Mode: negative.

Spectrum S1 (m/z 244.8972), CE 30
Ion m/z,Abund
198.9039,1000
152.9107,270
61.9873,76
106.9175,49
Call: Reads as inorganic or metal-containing ion. Eluted at 4.5 min.

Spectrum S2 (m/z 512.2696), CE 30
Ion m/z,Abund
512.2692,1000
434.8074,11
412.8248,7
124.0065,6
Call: Best ion formula, uncertain: C26H42NO7S-. Eluted at 2.2 min.

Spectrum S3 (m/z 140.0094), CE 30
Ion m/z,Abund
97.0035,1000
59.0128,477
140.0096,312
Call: Mass differences fit HNCO to 97.0035. Eluted at 2.4 min.

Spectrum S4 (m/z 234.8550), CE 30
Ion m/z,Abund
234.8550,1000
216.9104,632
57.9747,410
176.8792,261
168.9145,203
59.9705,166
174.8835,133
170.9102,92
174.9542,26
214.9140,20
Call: Reads as inorganic or metal-containing ion. The spectrum may be mixed. Eluted at 0.9 min.

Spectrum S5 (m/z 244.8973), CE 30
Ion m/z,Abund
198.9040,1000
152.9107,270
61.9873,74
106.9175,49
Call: Reads as inorganic or metal-containing ion. Eluted at 2.8 min.

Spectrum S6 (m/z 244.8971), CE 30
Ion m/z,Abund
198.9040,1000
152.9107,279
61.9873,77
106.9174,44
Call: Reads as inorganic or metal-containing ion. Eluted at 3.7 min.

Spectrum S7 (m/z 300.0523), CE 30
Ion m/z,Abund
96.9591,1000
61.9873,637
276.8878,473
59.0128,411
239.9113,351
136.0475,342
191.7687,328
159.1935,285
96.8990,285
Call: Reads as inorganic or metal-containing ion. Eluted at 1.2 min.

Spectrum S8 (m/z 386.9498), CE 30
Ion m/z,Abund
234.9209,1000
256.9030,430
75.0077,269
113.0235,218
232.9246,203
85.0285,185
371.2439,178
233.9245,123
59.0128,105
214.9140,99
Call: Unassigned. The spectrum may be mixed. Eluted at 2.2 min.

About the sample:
Source: Mus musculus
MS platform: Thermo Q Exactive HF-X Orbitrap
This injection: method: HILIC negative mode; genotype: wild type; treatment: fed (control); material: Liver; extract: acetonitrile/methanol/water 4/4/2
Title: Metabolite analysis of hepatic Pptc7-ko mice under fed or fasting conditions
